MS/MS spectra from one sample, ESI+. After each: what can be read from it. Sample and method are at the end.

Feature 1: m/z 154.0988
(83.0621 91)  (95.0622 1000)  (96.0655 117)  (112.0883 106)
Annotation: Tentatively N-Acetylhistamine, CC(=O)NCCc1c[nH]cn1 or a related isomer (C7H11N3O, [M+H]+). (p = 0.56). Retention 17 s.
Structure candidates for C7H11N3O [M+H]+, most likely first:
- N-Acetylhistamine, CC(=O)NCCc1c[nH]cn1, p=0.47
- not listed, p=0.53
Annotated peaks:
- m/z 83.0621 C4H7N2+
- m/z 95.0622 C5H7N2+
- m/z 112.0883 C5H10N3+

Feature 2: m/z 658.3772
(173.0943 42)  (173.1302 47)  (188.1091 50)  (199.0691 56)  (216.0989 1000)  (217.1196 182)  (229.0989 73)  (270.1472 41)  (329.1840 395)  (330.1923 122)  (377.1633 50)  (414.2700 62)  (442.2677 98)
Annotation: Ion C29H52N7O10+, likely [M+H]+ of C29H51N7O10; structure open. Class: Polypeptides. This scan alone may not settle the call. (p = 0.84). Retention 185 s.
Annotated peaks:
- m/z 173.0943 C7H13N2O3+
- m/z 173.1302 C8H17N2O2+
- m/z 188.1091 C12H14NO+
- m/z 229.0989 C13H13N2O2+

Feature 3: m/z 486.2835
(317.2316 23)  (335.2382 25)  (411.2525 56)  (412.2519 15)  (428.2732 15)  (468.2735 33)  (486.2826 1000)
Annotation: Ion C26H41NNaO6+, likely [M+Na]+ of C26H41NO6; structure open. Class: Steroids and steroid derivatives. (p = 0.89). Retention 267 s.
Structure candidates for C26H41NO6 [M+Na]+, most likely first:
- 7-oxo-glycodeoxycholate, CC(CCC(=O)NCC(=O)O)C1CCC2C3C(=O)CC4CC(O)CCC4(C)C3CC(O)C12C, p=0.48
- not listed, p=0.52
Annotated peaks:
- m/z 411.2525 C24H36NaO4+
- m/z 468.2735 C26H39NNaO5+
- m/z 486.2826 C26H41NNaO6+ precursor

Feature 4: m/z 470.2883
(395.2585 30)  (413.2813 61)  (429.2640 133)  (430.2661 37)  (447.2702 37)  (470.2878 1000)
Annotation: Best ion formula, uncertain: C26H41NNaO5+. This ion alone may not settle the call. (p = 0.58). Retention 299 s.
Annotated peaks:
- m/z 395.2585 C24H36NaO3+
- m/z 470.2878 C26H41NNaO5+ precursor

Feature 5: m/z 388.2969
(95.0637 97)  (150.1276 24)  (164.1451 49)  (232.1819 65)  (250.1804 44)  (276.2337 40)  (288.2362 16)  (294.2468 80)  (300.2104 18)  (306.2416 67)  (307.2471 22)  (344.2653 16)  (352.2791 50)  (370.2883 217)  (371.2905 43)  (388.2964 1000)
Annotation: Ion C23H38N3O2+, likely [M+H]+ of C23H37N3O2; structure open. (p = 0.77). Retention 330 s.
Annotated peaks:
- m/z 150.1276 C10H16N+
- m/z 164.1451 C11H18N+
- m/z 232.1819 C14H22N3+
- m/z 250.1804 C15H24NO2+
- m/z 276.2337 C18H30NO+
- m/z 288.2362 C19H30NO+
- m/z 294.2468 C18H32NO2+
- m/z 300.2104 C18H26N3O+
- m/z 306.2416 C19H32NO2+
- m/z 352.2791 C23H34N3+
- m/z 370.2883 C23H36N3O+
- m/z 388.2964 C23H38N3O2+ precursor

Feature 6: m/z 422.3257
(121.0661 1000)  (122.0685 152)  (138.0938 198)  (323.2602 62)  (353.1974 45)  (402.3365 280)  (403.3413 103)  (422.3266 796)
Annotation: Best ion formula, uncertain: C23H45NNaO4+. (p = 0.70). Retention 422 s.
Structure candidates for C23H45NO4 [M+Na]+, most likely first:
- 3-hydroxyoctadecanoyl valine, CCCCCCCCCCCCCCCC(O)CC(=O)NC(C(=O)O)C(C)C (in silico), p=0.07
- CCCCCCCCCCCCCCCCC(O)C(=O)NC(C(=O)O)C(C)C (in silico), p=0.03
- not listed, p=0.90
Annotated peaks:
- m/z 121.0661 C8H9O+
- m/z 138.0938 C8H12NO+
- m/z 422.3266 C23H45NNaO4+ precursor

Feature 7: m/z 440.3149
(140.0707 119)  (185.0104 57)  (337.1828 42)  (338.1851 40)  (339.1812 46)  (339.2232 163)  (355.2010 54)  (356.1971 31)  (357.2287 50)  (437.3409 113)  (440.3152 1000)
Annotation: Ion formula C26H43NNaO3+; adduct and structure open. This ion alone may not settle the call. Retention 433 s.

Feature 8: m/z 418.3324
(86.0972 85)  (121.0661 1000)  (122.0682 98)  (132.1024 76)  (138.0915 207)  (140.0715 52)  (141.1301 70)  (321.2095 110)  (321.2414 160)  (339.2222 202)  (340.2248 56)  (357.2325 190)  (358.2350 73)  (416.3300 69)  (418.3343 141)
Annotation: Ion C26H44NO3+, likely [M+H]+ of C26H43NO3; structure open. (p = 0.89). Retention 433 s.
Structure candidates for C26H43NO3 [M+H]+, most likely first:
- PABA-C19:0, CCCCCCCCCCCCCCCCCCC(=O)Nc1ccc(C(=O)O)cc1, p=0.10
- not listed, p=0.90
Annotated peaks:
- m/z 86.0972 C5H12N+
- m/z 121.0661 C8H9O+
- m/z 132.1024 C6H14NO2+
- m/z 138.0915 C8H12NO+
- m/z 140.0715 C7H10NO2+
- m/z 321.2414 C20H33O3+

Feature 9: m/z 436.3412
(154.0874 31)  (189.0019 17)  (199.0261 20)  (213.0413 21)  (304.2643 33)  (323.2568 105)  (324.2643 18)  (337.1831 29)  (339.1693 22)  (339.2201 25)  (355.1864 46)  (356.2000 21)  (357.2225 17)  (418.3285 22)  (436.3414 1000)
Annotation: Ion formula C24H47NNaO4+; adduct and structure open. This ion alone may not settle the call. Retention 436 s.

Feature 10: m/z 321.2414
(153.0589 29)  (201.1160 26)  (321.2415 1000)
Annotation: Ion formula C18H34NaO3+; adduct and structure open. This ion alone may not settle the call. Retention 439 s.

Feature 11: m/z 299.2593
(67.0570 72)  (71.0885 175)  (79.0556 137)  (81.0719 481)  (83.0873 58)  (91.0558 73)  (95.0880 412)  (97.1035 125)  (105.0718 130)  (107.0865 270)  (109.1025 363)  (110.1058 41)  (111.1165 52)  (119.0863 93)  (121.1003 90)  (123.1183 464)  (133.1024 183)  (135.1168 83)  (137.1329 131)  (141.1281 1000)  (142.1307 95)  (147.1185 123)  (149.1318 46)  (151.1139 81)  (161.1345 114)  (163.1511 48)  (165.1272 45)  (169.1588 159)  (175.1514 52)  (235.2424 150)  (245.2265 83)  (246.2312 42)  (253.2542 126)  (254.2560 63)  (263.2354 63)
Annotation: [M+H]+ of C18H34O3; best candidate, uncertain: 10-Oxooctadecanoic acid, CCCCCCCCC(=O)CCCCCCCCC(=O)O. Class: Fatty Acyls. (p = 0.65). Retention 439 s.
Structure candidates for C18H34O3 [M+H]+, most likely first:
- 10-Oxooctadecanoic acid, CCCCCCCCC(=O)CCCCCCCCC(=O)O, p=0.65
- not listed, p=0.35
Annotated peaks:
- m/z 79.0556 C6H7+
- m/z 81.0719 C6H9+
- m/z 83.0873 C6H11+
- m/z 91.0558 C7H7+
- m/z 97.1035 C7H13+
- m/z 105.0718 C8H9+
- m/z 107.0865 C8H11+
- m/z 109.1025 C8H13+
- m/z 111.1165 C8H15+
- m/z 119.0863 C9H11+
- m/z 121.1003 C9H13+
- m/z 123.1183 C9H15+
- m/z 133.1024 C10H13+
- m/z 135.1168 C10H15+
- m/z 137.1329 C10H17+
- m/z 141.1281 C9H17O+
- m/z 147.1185 C11H15+
- m/z 149.1318 C11H17+
- m/z 151.1139 C10H15O+
- m/z 161.1345 C12H17+
- m/z 169.1588 C11H21O+
- m/z 235.2424 C17H31+
- m/z 245.2265 C18H29+
- m/z 253.2542 C17H33O+

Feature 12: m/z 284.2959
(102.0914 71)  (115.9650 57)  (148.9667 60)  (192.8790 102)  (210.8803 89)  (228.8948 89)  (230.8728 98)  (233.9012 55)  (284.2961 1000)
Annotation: Reads as inorganic or metal-containing ion. (p = 0.80). Retention 509 s.

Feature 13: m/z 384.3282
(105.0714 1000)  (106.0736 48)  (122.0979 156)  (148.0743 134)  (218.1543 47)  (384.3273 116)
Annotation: Ion C26H42NO+, likely [M+H]+ of C26H41NO; structure open. Class: Fatty Acyls. (p = 0.72). Retention 518 s.
Annotated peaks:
- m/z 105.0714 C8H9+
- m/z 122.0979 C8H12N+
- m/z 218.1543 C14H20NO+
- m/z 384.3273 C26H42NO+ precursor

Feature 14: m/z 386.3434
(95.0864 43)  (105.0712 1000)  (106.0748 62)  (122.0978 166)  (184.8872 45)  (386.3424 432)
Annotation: A weak lead: FA 18:1 amide of phenethylamine, C26H43NO, [M+H]+. (p = 0.66). Retention 537 s.
Annotated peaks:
- m/z 95.0864 C7H11+
- m/z 105.0712 C8H9+
- m/z 122.0978 C8H12N+
- m/z 386.3424 C26H44NO+ precursor

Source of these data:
Organism or sample type: Homo sapiens
Acquired on: impact
Clinical group: Crohn's disease
Material: feces
Treatment: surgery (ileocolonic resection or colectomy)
Project: SEED Grants - IBD Fecal
Accession: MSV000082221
